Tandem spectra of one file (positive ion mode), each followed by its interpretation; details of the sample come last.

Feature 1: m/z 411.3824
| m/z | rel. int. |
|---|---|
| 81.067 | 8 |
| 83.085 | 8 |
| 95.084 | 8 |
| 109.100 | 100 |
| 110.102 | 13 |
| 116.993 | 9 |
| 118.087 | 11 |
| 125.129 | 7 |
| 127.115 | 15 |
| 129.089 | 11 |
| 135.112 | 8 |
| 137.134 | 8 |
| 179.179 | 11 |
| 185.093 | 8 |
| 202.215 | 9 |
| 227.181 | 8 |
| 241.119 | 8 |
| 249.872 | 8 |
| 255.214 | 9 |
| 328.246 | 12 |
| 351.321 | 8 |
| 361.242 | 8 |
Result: Best ion formula, uncertain: C26H51O3+. Estimated probability 0.57. tR 8.4 min.
Fragment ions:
351.321 C23H43O2+ loss of C3H8O
179.179 C13H23+
129.089 C7H13O2+
109.100 C8H13+
95.084 C7H11+
83.085 C6H11+

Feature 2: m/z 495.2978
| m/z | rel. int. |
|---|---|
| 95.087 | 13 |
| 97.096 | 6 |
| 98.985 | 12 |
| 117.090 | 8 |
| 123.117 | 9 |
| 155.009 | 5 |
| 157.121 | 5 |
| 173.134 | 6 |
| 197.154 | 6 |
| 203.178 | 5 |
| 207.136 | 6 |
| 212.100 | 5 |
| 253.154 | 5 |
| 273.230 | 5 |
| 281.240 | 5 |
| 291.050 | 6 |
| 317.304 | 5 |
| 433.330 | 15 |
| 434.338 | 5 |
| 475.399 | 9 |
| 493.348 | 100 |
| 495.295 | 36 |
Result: Ion formula C29H45NaO3P+; adduct and structure open. This ion alone may not settle the call. tR 8.4 min.

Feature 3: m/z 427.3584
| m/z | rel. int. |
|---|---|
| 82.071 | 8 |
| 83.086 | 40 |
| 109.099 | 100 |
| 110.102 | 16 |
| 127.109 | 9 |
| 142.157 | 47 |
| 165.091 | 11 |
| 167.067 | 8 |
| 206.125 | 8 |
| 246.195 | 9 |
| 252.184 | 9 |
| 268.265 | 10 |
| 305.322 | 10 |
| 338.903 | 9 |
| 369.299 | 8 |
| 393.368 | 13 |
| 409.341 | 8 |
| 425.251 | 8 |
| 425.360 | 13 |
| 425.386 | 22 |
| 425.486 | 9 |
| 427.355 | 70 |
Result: Best ion formula, uncertain: C29H47O2+. This scan alone may not settle the call. Estimated probability 0.82. tR 8.4 min.
Fragment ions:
427.355 precursor
409.341 C29H45O+ loss of H2O
165.091 C10H13O2+
127.109 C8H15O+
109.099 C8H13+
83.086 C6H11+
Chance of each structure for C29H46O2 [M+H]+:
0.11 CCC(C)=C(C)CCC(C)C1CCC2C3C(=O)C=C4CC(O)CCC4(C)C3CCC12C
0.09 CC(C)=CCCC(C)C1CCC2C3CC=C4C(C)(C)C(O)CCC4(C)C3CC(=O)C12C
0.04 C=CC(CCC(C)C1CCC2C3CC(=O)C4CC(=O)CCC4(C)C3CCC12C)C(C)C
0.03 C=C(C)C(CC)CCC(C)C1CCC2C3C(O)C=C4CCCC(=O)C4(C)C3CCC12C
0.73 not listed

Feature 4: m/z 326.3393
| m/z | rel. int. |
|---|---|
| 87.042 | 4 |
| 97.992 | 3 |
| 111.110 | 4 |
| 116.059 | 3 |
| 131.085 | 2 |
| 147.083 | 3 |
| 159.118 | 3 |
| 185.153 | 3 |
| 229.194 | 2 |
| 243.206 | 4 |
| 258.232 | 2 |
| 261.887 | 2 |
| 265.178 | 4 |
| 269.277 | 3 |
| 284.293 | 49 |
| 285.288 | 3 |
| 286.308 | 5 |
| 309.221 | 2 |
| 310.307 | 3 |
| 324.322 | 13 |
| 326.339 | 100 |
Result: Best ion formula, uncertain: C21H44NO+. Estimated probability 0.75. tR 8.4 min.
Fragment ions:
326.339 precursor
310.307 C20H40NO+ loss of CH4
286.308 C18H40NO+ loss of C3H4
284.293 C18H38NO+ loss of C3H6
Chance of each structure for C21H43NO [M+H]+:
0.13 N-propan-2-yloctadecanamide, CCCCCCCCCCCCCCCCCC(=O)NC(C)C
0.03 16-methyl-N-propan-2-ylheptadecanamide, CC(C)CCCCCCCCCCCCCCC(=O)NC(C)C
0.84 not listed

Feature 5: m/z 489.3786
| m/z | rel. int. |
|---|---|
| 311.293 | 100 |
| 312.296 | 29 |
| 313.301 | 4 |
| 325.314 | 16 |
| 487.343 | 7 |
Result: C27H53O7+; most likely C27H52O7 as [M+H]+. No structure assigned. Estimated probability 0.89. tR 8.5 min.
Fragment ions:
311.293 C20H39O2+
Chance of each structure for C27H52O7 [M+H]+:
0.22 CCCCCCCCCCCCCCCCCC(=O)OCCOCCOCCOCCC(=O)O
0.04 CCCCCCCCCCCCCCCCCC(=O)OCCOCCOCCOCC(=O)OC
0.74 not listed

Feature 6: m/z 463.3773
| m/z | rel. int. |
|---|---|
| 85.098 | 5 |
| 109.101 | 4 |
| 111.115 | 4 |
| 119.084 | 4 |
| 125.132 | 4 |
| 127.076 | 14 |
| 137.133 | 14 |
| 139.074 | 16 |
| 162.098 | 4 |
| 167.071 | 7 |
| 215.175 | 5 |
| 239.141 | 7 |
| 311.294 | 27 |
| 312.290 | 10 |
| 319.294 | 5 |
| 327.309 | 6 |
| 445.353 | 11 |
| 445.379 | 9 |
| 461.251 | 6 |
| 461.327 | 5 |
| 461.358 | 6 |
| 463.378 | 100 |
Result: Best ion formula, uncertain: C29H51O4+. This scan alone may not settle the call. tR 8.5 min.

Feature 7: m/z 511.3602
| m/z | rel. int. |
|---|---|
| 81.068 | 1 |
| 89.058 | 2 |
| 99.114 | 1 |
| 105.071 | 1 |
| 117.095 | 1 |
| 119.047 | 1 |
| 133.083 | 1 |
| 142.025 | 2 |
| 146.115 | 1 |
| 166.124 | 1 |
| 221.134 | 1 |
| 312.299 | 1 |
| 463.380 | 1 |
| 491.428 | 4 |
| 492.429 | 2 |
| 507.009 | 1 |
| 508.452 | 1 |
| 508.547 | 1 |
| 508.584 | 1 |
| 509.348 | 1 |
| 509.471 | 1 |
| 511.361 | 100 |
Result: Best ion formula, uncertain: C27H52NaO7+. This ion alone may not settle the call. tR 8.5 min.

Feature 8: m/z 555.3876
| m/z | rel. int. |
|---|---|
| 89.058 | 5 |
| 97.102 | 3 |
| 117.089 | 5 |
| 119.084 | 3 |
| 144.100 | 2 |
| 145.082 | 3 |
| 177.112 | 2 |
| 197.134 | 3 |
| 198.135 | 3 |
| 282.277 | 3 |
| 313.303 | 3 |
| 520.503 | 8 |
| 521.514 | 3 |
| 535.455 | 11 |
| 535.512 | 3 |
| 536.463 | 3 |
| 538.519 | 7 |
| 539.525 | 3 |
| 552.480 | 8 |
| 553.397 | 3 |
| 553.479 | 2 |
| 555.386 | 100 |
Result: Fragments with one fitting formula: 97.102 C7H13+, 89.058 C4H9O2+. tR 8.5 min.

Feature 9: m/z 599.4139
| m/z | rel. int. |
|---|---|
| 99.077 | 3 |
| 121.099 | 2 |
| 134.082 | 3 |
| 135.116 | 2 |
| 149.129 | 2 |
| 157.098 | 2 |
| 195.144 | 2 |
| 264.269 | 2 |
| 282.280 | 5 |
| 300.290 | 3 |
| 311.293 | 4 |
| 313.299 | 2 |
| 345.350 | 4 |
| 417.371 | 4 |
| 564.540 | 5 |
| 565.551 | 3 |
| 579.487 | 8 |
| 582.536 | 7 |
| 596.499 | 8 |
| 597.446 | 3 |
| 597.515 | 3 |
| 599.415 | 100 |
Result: Best ion formula, uncertain: C33H59O9+. This scan alone may not settle the call. tR 8.5 min.

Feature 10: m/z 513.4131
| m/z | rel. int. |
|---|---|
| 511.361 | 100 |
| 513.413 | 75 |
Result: Best ion formula, uncertain: C28H58NaO6+. This ion alone may not settle the call. tR 8.5 min.

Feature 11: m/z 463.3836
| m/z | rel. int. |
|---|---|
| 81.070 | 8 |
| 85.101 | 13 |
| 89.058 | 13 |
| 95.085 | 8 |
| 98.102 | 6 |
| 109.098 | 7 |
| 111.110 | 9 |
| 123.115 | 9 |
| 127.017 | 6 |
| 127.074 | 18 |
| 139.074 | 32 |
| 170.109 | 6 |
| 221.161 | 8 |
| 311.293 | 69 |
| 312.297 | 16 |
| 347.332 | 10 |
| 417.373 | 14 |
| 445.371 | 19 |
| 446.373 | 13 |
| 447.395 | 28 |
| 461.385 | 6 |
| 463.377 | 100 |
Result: Neutral losses: H2O to 445.371. Tentative formulas, best first: C28H51N2O3+ (score 0.77, explains 80%). Top candidate: [M+H]+ of C28H50N2O3. Assuming C28H51N2O3+: fragment formulas: 445.371 C28H49N2O2+, 311.293 C20H39O2+, 221.161 C13H21N2O+, 139.074 C8H11O2+, 127.074 C7H11O2+, 123.115 C9H15+, 109.098 C8H13+, 95.085 C7H11+, 85.101 C6H13+, 81.070 C6H9+. tR 8.5 min.

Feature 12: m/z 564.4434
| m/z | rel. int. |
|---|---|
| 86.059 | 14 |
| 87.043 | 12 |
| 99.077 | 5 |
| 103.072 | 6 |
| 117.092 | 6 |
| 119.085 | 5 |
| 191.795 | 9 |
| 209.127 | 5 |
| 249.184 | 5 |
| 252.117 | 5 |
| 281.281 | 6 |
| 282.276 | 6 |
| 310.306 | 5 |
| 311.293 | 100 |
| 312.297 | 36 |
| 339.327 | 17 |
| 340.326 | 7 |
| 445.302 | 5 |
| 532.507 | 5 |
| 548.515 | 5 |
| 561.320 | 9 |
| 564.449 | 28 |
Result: C30H62NO8+; most likely C30H58O8 as [M+NH4]+. No structure assigned. This scan alone may not settle the call. Estimated probability 0.87. tR 8.5 min.
Fragment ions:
311.293 C20H39O2+
310.306 C20H40NO+
282.276 C18H36NO+
281.281 C19H37O+
249.184 C16H25O2+
119.085 C9H11+
87.043 C4H7O2+
Chance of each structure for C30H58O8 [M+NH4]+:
0.11 CCCCCCCCCCCCCCCCCC(=O)OCCOCCOCCOCCOCC(=O)OCC (in silico)
0.06 CCCCCCCCCCCCCCCCCC(=O)OCCOCCOCCOCCOCCC(=O)OC
0.83 not listed

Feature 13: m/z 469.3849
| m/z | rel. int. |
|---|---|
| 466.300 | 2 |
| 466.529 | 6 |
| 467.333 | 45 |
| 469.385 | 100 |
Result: Best ion formula, uncertain: C26H54NaO5+. This ion alone may not settle the call. tR 8.5 min.

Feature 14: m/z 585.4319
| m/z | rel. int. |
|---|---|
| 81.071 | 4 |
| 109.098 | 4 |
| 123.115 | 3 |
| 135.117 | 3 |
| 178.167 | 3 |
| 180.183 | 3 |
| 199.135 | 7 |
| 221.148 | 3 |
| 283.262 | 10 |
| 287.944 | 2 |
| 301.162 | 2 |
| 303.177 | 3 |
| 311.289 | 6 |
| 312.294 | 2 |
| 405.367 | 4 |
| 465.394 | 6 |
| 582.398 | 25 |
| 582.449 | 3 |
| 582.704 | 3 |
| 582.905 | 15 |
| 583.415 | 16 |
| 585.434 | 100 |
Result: Best ion formula, uncertain: C31H62NaO8+. This scan alone may not settle the call. tR 8.5 min.

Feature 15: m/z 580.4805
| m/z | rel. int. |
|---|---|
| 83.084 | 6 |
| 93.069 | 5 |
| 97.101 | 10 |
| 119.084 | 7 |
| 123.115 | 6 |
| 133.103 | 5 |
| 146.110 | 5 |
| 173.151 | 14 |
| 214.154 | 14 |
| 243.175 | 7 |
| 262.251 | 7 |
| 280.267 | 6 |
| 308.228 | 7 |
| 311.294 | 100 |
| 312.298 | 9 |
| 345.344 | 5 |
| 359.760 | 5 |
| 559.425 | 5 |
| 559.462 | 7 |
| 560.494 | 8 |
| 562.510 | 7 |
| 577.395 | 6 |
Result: [M+NH4]+ of C31H62O8; a weak lead is CCCCCCCCCCCCCCCCCC(=O)OCCOCCOCCOCCOCCOCCOC or something close to it. This scan alone may not settle the call. Estimated probability 0.64. tR 8.5 min.
Fragment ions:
311.294 C20H39O2+
262.251 C18H32N+
173.151 C10H21O2+
123.115 C9H15+
119.084 C9H11+
97.101 C7H13+
93.069 C7H9+
83.084 C6H11+
Chance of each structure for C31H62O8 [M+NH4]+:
0.64 CCCCCCCCCCCCCCCCCC(=O)OCCOCCOCCOCCOCCOCCOC
0.36 not listed

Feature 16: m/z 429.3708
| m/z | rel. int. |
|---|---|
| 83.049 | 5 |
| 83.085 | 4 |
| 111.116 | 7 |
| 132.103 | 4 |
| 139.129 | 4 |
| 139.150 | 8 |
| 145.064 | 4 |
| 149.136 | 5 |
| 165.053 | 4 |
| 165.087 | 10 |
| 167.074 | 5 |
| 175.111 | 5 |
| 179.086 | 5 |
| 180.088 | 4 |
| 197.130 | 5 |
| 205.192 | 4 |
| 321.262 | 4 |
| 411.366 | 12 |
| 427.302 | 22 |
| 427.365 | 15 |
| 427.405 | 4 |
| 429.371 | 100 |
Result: Ion formula C29H49O2+; adduct and structure open. This scan alone may not settle the call. tR 8.6 min.

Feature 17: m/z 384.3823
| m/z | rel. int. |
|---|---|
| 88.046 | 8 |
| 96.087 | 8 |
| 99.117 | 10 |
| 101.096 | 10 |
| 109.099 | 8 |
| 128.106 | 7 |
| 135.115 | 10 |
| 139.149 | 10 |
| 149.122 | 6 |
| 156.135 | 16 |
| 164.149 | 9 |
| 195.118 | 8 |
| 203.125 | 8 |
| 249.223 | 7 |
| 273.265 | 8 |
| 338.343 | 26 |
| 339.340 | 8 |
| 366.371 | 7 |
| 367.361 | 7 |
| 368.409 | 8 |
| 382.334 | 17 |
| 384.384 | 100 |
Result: Best ion formula, uncertain: C24H50NO2+. tR 8.6 min.

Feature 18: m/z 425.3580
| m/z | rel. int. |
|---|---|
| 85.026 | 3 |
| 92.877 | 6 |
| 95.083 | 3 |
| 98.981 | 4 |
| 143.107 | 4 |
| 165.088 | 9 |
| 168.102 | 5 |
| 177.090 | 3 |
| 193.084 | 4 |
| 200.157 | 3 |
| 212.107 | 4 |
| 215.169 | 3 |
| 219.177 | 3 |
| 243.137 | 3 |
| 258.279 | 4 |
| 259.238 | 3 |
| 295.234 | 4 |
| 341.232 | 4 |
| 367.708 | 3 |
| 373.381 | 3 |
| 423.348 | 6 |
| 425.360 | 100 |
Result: Best ion formula, uncertain: C26H49O4+. This scan alone may not settle the call. tR 8.6 min.

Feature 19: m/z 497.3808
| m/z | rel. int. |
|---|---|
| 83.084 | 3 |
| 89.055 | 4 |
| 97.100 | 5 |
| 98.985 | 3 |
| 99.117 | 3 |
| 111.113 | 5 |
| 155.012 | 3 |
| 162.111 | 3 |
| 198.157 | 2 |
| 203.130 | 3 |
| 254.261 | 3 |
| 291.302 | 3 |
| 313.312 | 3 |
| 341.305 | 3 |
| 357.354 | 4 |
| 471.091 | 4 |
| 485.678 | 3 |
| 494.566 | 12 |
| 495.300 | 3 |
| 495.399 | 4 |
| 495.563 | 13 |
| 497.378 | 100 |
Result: Fragments with one fitting formula: 99.117 C7H15+, 97.100 C7H13+, 83.084 C6H11+. tR 8.6 min.

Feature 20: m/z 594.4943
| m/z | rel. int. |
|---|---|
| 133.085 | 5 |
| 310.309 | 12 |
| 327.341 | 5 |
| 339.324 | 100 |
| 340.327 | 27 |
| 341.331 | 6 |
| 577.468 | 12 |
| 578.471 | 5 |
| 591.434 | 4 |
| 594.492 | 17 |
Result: C32H68NO8+; most likely C32H64O8 as [M+NH4]+. No structure assigned. Some main peaks are unassigned, so the spectrum may be mixed. tR 8.6 min.

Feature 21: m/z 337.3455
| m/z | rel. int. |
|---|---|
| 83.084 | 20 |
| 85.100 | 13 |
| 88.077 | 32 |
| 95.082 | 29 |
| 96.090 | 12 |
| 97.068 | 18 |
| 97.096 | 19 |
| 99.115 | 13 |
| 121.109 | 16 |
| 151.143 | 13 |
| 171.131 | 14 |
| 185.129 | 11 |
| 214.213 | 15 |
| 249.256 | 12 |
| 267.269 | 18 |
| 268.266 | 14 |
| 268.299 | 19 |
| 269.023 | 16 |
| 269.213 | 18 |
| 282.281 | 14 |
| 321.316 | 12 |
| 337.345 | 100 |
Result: Best ion formula, uncertain: C23H45O+. This scan alone may not settle the call. Some main peaks are unassigned, so the spectrum may be mixed. tR 8.6 min.

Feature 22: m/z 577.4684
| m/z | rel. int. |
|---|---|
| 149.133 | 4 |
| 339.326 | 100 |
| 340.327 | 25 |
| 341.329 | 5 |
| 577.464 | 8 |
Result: C32H65O8+; most likely C32H64O8 as [M+H]+. No structure assigned. Estimated probability 0.86. tR 8.7 min.
Fragment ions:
577.464 precursor
339.326 C22H43O2+
Chance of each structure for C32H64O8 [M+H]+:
0.11 CCCCCCCCCCCCCCCCCC(=O)OCCCCOCCOCCOCCOCCOCCO
0.10 CCCCCCCCCCCCCCCCCCCC(=O)OCCOCCOCCOCCOCCOCCO (in silico)
0.79 not listed

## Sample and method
Organism or sample type: Homo sapiens
Acquired on: maXis impact HD
Method: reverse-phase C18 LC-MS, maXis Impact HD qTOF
Extract: 90% ethanol-water
Material: stool (fecal swab)
Data set: American Gut Phase 1 - Metabolomics
MassIVE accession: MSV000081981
